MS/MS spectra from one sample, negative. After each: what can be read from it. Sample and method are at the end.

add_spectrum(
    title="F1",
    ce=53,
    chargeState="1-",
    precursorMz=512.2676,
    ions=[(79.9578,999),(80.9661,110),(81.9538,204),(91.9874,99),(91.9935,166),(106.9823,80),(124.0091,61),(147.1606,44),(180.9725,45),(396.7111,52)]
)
C26H42NO7S-; most likely C26H43NO7S as [M-H]-. No structure assigned. RT 235 s.
Peak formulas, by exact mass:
- 80.9661 HO3S-
Candidates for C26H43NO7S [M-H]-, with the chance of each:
- CC(C=CC(=O)NCCS(=O)(=O)O)C1CCC2C3C(O)C(O)C4CC(O)CCC4(C)C3CCC12C: 15%
- CC(CCC(=O)NCCS(=O)(=O)O)C1CCC2C3C(O)C=C4CC(O)CCC4(C)C3CC(O)C12C (in silico): 3%
- other: 82%

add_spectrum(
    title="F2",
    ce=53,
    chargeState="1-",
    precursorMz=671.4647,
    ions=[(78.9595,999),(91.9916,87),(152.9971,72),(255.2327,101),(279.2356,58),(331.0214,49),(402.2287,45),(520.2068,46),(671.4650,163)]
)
A weak lead: PA 34:2, C37H69O8P, [M-H]-. A better scan would help confirm this. RT 235 s.
Peak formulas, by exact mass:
- 671.4650 C37H68O8P- precursor
- 255.2327 C16H31O2-
- 78.9595 O3P-

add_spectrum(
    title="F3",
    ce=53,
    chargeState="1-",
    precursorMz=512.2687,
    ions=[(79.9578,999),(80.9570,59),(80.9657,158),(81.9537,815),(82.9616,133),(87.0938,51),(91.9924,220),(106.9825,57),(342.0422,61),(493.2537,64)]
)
C26H42NO7S-; most likely C26H43NO7S as [M-H]-. No structure assigned. RT 252 s.

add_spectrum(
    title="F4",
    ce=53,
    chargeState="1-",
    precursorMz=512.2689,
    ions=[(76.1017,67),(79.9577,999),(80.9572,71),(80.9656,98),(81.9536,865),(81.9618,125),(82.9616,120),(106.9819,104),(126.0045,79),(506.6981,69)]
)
C26H42NO7S-; most likely C26H43NO7S as [M-H]-. No structure assigned. Some main peaks are unassigned, so the spectrum may be mixed. RT 254 s.

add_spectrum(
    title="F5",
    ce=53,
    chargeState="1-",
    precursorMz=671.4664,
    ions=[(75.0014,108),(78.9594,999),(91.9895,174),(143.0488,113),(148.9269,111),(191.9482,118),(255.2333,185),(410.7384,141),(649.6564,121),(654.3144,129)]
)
Tentative composition C37H68O8P-. A better scan would help confirm this. RT 255 s.
Peak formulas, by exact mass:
- 255.2333 C16H31O2-
- 143.0488 C3H12O4P-
- 78.9594 O3P-

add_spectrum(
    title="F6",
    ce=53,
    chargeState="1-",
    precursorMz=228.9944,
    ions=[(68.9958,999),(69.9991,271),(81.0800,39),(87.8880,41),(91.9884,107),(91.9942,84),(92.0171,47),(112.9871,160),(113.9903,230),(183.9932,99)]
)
Composition C4H3F6O4-; not identified further. Likely class: Organooxygen compounds. A better scan would help confirm this. RT 257 s.
Peak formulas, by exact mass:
- 68.9958 CF3-

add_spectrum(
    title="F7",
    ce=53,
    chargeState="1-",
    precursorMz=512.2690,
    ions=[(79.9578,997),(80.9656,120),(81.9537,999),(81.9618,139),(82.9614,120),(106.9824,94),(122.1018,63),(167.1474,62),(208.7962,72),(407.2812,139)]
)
C26H42NO7S-; most likely C26H43NO7S as [M-H]-. No structure assigned. Some main peaks are unassigned, so the spectrum may be mixed. RT 258 s.

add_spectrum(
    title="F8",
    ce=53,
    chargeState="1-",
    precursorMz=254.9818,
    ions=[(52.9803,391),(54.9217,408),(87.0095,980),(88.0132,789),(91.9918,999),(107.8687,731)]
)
Composition C6H7O9S-; not identified further. A better scan would help confirm this. Some main peaks are unassigned, so the spectrum may be mixed. RT 268 s.

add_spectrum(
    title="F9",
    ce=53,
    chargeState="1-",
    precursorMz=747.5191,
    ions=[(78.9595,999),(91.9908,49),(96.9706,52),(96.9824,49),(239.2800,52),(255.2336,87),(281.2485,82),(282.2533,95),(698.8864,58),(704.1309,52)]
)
Probably PA 36:1, C39H75O8P, as [M+HCOO]-. A better scan would help confirm this. RT 274 s.
Peak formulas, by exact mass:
- 281.2485 C18H33O2-
- 255.2336 C16H31O2-
- 96.9706 H2O4P-
- 78.9595 O3P-

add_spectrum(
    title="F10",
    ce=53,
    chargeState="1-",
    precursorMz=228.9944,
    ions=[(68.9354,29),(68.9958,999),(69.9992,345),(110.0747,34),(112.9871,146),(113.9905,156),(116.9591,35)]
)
Composition C4H3F6O4-; not identified further. A better scan would help confirm this. RT 280 s.
Peak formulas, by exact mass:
- 68.9958 CF3-

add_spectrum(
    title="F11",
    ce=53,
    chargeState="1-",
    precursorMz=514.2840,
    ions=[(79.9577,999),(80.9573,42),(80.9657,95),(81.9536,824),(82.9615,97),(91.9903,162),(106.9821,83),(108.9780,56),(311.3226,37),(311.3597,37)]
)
Likely Taurocholic acid, CC(CCC(=O)NCCS(=O)(=O)O)C1CCC2C3C(O)CC4CC(O)CCC4(C)C3CC(O)C12C or a close isomer (C26H45NO7S, [M-H]-). Likely class: Steroids and steroid derivatives. RT 294 s.
Peak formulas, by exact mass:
- 108.9780 CHO6-
- 80.9657 HO3S-
Candidates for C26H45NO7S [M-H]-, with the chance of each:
- taurohyocholic acid, CC(CCC(=O)NCCS(=O)(=O)O)C1CCC2C3C(O)C(O)C4CC(O)CCC4(C)C3CCC12C: 7%
- Taurocholic acid, CC(CCC(=O)NCCS(=O)(=O)O)C1CCC2C3C(O)CC4CC(O)CCC4(C)C3CC(O)C12C: 6%
- CC(CCC(=O)NCCS(=O)(=O)O)C1CCC2C3(O)CCC4CC(O)CCC4(C)C3CC(O)C12C: 4%
- other: 83%

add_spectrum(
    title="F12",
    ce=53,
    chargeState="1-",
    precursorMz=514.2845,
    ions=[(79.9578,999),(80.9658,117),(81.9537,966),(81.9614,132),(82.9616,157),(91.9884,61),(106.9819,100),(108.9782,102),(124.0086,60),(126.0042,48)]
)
Likely Taurocholic acid, CC(CCC(=O)NCCS(=O)(=O)O)C1CCC2C3C(O)CC4CC(O)CCC4(C)C3CC(O)C12C or a close isomer (C26H45NO7S, [M-H]-). Some main peaks are unassigned, so the spectrum may be mixed. RT 310 s.

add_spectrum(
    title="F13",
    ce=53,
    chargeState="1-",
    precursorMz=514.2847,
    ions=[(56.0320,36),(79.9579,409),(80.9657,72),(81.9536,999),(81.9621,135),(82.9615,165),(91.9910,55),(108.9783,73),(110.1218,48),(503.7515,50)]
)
Tentative composition C26H44NO7S-. Some main peaks are unassigned, so the spectrum may be mixed. RT 317 s.

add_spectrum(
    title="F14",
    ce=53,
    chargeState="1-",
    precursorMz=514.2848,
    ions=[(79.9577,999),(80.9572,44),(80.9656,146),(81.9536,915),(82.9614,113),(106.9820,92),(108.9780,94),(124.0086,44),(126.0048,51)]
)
Likely Taurocholic acid, CC(CCC(=O)NCCS(=O)(=O)O)C1CCC2C3C(O)CC4CC(O)CCC4(C)C3CC(O)C12C or a close isomer (C26H45NO7S, [M-H]-). RT 320 s.
Peak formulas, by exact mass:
- 126.0048 CH4NO6-
- 108.9780 CHO6-
- 80.9656 HO3S-
Candidates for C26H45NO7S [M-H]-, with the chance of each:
- taurohyocholic acid, CC(CCC(=O)NCCS(=O)(=O)O)C1CCC2C3C(O)C(O)C4CC(O)CCC4(C)C3CCC12C: 7%
- Taurocholic acid, CC(CCC(=O)NCCS(=O)(=O)O)C1CCC2C3C(O)CC4CC(O)CCC4(C)C3CC(O)C12C: 6%
- CC(CCC(=O)NCCS(=O)(=O)O)C1CCC2C3(O)CCC4CC(O)CCC4(C)C3CC(O)C12C: 4%
- other: 83%

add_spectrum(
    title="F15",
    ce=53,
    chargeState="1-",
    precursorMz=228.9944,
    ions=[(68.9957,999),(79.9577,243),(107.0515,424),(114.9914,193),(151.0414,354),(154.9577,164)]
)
Composition C4H3F6O4-; not identified further. A better scan would help confirm this. Some main peaks are unassigned, so the spectrum may be mixed. RT 330 s.

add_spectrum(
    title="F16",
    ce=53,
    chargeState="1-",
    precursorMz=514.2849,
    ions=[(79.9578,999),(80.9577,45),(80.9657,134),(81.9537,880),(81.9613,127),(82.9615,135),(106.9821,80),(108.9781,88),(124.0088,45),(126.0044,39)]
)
Likely Taurocholic acid, CC(CCC(=O)NCCS(=O)(=O)O)C1CCC2C3C(O)CC4CC(O)CCC4(C)C3CC(O)C12C or a close isomer (C26H45NO7S, [M-H]-). Some main peaks are unassigned, so the spectrum may be mixed. RT 333 s.

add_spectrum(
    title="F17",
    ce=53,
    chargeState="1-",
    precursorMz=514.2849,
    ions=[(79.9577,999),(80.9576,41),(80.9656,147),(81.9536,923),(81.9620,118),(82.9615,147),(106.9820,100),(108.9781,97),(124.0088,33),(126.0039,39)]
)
Likely Taurocholic acid, CC(CCC(=O)NCCS(=O)(=O)O)C1CCC2C3C(O)CC4CC(O)CCC4(C)C3CC(O)C12C or a close isomer (C26H45NO7S, [M-H]-). RT 333 s.

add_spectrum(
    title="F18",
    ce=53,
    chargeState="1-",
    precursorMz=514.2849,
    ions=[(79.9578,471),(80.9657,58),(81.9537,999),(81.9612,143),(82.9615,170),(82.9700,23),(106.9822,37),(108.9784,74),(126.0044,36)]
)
Tentative composition C26H44NO7S-. Some main peaks are unassigned, so the spectrum may be mixed. RT 342 s.

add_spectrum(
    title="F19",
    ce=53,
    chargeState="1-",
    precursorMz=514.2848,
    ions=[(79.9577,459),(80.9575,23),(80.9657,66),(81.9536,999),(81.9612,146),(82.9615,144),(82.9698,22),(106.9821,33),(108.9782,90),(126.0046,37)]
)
Tentative composition C26H44NO7S-. Some main peaks are unassigned, so the spectrum may be mixed. RT 352 s.

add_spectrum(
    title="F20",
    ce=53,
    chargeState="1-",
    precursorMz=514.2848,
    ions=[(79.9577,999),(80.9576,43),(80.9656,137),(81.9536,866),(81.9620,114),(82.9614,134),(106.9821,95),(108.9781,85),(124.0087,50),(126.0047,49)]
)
Likely Taurocholic acid, CC(CCC(=O)NCCS(=O)(=O)O)C1CCC2C3C(O)CC4CC(O)CCC4(C)C3CC(O)C12C or a close isomer (C26H45NO7S, [M-H]-). RT 355 s.
Peak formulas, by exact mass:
- 126.0047 CH4NO6-
- 108.9781 CHO6-
- 80.9656 HO3S-
Candidates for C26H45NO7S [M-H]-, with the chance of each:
- taurohyocholic acid, CC(CCC(=O)NCCS(=O)(=O)O)C1CCC2C3C(O)C(O)C4CC(O)CCC4(C)C3CCC12C: 7%
- Taurocholic acid, CC(CCC(=O)NCCS(=O)(=O)O)C1CCC2C3C(O)CC4CC(O)CCC4(C)C3CC(O)C12C: 6%
- CC(CCC(=O)NCCS(=O)(=O)O)C1CCC2C3(O)CCC4CC(O)CCC4(C)C3CC(O)C12C: 4%
- other: 83%

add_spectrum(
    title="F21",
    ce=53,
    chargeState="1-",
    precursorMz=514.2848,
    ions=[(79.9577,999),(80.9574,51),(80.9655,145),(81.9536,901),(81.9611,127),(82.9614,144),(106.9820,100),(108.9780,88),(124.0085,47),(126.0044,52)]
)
Likely Taurocholic acid, CC(CCC(=O)NCCS(=O)(=O)O)C1CCC2C3C(O)CC4CC(O)CCC4(C)C3CC(O)C12C or a close isomer (C26H45NO7S, [M-H]-). Some main peaks are unassigned, so the spectrum may be mixed. RT 355 s.

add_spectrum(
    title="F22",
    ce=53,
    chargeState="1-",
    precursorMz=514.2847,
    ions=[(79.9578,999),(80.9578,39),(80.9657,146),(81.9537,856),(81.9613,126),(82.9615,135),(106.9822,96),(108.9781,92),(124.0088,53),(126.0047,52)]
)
Likely Taurocholic acid, CC(CCC(=O)NCCS(=O)(=O)O)C1CCC2C3C(O)CC4CC(O)CCC4(C)C3CC(O)C12C or a close isomer (C26H45NO7S, [M-H]-). RT 355 s.
Peak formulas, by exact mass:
- 126.0047 CH4NO6-
- 108.9781 CHO6-
- 80.9657 HO3S-
Candidates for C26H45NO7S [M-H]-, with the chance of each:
- taurohyocholic acid, CC(CCC(=O)NCCS(=O)(=O)O)C1CCC2C3C(O)C(O)C4CC(O)CCC4(C)C3CCC12C: 7%
- Taurocholic acid, CC(CCC(=O)NCCS(=O)(=O)O)C1CCC2C3C(O)CC4CC(O)CCC4(C)C3CC(O)C12C: 6%
- CC(CCC(=O)NCCS(=O)(=O)O)C1CCC2C3(O)CCC4CC(O)CCC4(C)C3CC(O)C12C: 4%
- other: 83%

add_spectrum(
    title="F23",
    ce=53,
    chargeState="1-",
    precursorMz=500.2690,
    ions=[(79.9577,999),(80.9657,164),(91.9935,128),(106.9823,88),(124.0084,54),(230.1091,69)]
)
Likely CC(CC(=O)NCCS(=O)(=O)O)C1CCC2C3C(O)CC4CC(O)CCC4(C)C3CC(O)C12C or a close isomer (C25H43NO7S, [M-H]-). RT 356 s.
Peak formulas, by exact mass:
- 124.0084 C2H6NO3S-
- 80.9657 HO3S-
Candidates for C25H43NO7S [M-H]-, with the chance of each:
- CC(CC(=O)NCCS(=O)(=O)O)C1CCC2C3C(O)CC4CC(O)CCC4(C)C3CC(O)C12C: 16%
- CC(CC(=O)NCCS(=O)(=O)O)C1CCC2C3C(O)C(O)C4CC(O)CCC4(C)C3CCC12C (in silico): 4%
- CC12CCC(O)CC1CC(O)C1C2CC(O)C2(C)C(CCCC(=O)NCCS(=O)(=O)O)CCC12: 3%
- other: 77%

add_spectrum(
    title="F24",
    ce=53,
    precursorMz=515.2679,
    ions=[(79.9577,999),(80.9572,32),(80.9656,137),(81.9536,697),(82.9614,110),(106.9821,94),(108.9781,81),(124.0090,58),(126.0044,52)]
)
Tentative composition C26H43O8S-. The spectrum may be mixed. RT 362 s.
Peak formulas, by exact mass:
- 108.9781 CHO6-
- 80.9656 HO3S-
Candidates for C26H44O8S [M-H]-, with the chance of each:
- CC(CCC(=O)OCCS(=O)(=O)O)C1CCC2C3C(O)CC4CC(O)CCC4(C)C3CC(O)C12C: 22%
- CC(CCC(=O)OCCS(=O)(=O)O)C1CCC2C3C(O)C(O)C4CC(O)CCC4(C)C3CCC12C (in silico): 3%
- other: 75%

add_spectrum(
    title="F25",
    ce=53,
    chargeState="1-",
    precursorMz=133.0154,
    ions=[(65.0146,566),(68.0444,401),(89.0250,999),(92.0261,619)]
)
Tentative composition C5HN4O-. A better scan would help confirm this. RT 369 s.

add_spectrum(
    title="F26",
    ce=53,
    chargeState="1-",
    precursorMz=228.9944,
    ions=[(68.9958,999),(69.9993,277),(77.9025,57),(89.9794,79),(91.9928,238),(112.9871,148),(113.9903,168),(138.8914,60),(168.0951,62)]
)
Composition C4H3F6O4-; not identified further. A better scan would help confirm this. RT 372 s.
Peak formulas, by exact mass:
- 68.9958 CF3-

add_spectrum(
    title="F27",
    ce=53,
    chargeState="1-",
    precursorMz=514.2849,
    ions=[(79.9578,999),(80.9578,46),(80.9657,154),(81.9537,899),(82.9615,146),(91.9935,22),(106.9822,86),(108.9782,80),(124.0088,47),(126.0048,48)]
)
Likely Taurocholic acid, CC(CCC(=O)NCCS(=O)(=O)O)C1CCC2C3C(O)CC4CC(O)CCC4(C)C3CC(O)C12C or a close isomer (C26H45NO7S, [M-H]-). RT 375 s.
Peak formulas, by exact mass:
- 126.0048 CH4NO6-
- 108.9782 CHO6-
- 80.9657 HO3S-
Candidates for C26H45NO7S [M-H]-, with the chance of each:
- taurohyocholic acid, CC(CCC(=O)NCCS(=O)(=O)O)C1CCC2C3C(O)C(O)C4CC(O)CCC4(C)C3CCC12C: 7%
- Taurocholic acid, CC(CCC(=O)NCCS(=O)(=O)O)C1CCC2C3C(O)CC4CC(O)CCC4(C)C3CC(O)C12C: 6%
- CC(CCC(=O)NCCS(=O)(=O)O)C1CCC2C3(O)CCC4CC(O)CCC4(C)C3CC(O)C12C: 4%
- other: 83%

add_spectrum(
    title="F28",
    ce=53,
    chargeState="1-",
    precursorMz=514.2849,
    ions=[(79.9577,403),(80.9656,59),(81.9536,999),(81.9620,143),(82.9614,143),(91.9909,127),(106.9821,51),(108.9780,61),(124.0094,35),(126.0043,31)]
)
Tentative composition C26H44NO7S-. Some main peaks are unassigned, so the spectrum may be mixed. RT 375 s.

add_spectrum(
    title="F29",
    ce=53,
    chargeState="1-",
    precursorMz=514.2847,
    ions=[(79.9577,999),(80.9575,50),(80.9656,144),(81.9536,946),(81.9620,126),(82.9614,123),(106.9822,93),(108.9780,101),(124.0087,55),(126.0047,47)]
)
Likely Taurocholic acid, CC(CCC(=O)NCCS(=O)(=O)O)C1CCC2C3C(O)CC4CC(O)CCC4(C)C3CC(O)C12C or a close isomer (C26H45NO7S, [M-H]-). RT 382 s.
Peak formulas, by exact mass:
- 126.0047 CH4NO6-
- 108.9780 CHO6-
- 80.9656 HO3S-
Candidates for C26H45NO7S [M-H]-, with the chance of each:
- taurohyocholic acid, CC(CCC(=O)NCCS(=O)(=O)O)C1CCC2C3C(O)C(O)C4CC(O)CCC4(C)C3CCC12C: 7%
- Taurocholic acid, CC(CCC(=O)NCCS(=O)(=O)O)C1CCC2C3C(O)CC4CC(O)CCC4(C)C3CC(O)C12C: 6%
- CC(CCC(=O)NCCS(=O)(=O)O)C1CCC2C3(O)CCC4CC(O)CCC4(C)C3CC(O)C12C: 4%
- other: 83%

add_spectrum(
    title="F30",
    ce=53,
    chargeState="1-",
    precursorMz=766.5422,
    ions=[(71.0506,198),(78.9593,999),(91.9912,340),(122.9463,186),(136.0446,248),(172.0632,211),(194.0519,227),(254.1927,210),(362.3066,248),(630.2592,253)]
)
Low-mass fragments fit 172.0632 C8H6N5-, 71.0506 C4H7O-. RT 382 s.

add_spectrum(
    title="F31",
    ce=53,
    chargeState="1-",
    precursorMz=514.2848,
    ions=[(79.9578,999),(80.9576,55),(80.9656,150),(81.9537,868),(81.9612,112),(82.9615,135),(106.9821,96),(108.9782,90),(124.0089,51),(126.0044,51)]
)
Likely Taurocholic acid, CC(CCC(=O)NCCS(=O)(=O)O)C1CCC2C3C(O)CC4CC(O)CCC4(C)C3CC(O)C12C or a close isomer (C26H45NO7S, [M-H]-). RT 398 s.
Peak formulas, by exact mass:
- 126.0044 CH4NO6-
- 108.9782 CHO6-
- 80.9656 HO3S-
Candidates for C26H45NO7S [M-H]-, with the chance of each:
- taurohyocholic acid, CC(CCC(=O)NCCS(=O)(=O)O)C1CCC2C3C(O)C(O)C4CC(O)CCC4(C)C3CCC12C: 7%
- Taurocholic acid, CC(CCC(=O)NCCS(=O)(=O)O)C1CCC2C3C(O)CC4CC(O)CCC4(C)C3CC(O)C12C: 6%
- CC(CCC(=O)NCCS(=O)(=O)O)C1CCC2C3(O)CCC4CC(O)CCC4(C)C3CC(O)C12C: 4%
- other: 83%

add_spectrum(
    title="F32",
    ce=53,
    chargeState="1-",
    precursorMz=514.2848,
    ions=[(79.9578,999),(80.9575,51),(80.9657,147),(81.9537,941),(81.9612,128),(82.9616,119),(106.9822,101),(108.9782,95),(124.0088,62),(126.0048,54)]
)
Likely Taurocholic acid, CC(CCC(=O)NCCS(=O)(=O)O)C1CCC2C3C(O)CC4CC(O)CCC4(C)C3CC(O)C12C or a close isomer (C26H45NO7S, [M-H]-). RT 398 s.

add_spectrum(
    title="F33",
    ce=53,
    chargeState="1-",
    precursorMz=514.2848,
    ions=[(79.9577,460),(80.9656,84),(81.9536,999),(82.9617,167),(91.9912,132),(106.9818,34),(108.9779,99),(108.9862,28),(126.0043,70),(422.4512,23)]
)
Tentative composition C26H44NO7S-. Some main peaks are unassigned, so the spectrum may be mixed. RT 398 s.

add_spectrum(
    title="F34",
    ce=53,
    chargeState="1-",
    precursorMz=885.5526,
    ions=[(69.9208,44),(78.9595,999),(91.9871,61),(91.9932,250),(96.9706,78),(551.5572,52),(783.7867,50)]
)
Probably PI 38:4, C47H83O13P, as [M-H]-. A better scan would help confirm this. RT 399 s.
Peak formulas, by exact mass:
- 551.5572 C40H71-
- 96.9706 H2O4P-
- 78.9595 O3P-

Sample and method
Organism: Mus musculus
Acquired on: Thermo Q Exactive Orbitrap
This injection: treatment: vehicle (saline); material: duodenum intestinal content; time: 4 h after injection; chromatography: HILIC; Merck SeQuant ZIC-HILIC (150 x 2.1 mm, 5 µm); sample source: Intestinal content; treatment group: Vehicle
Study: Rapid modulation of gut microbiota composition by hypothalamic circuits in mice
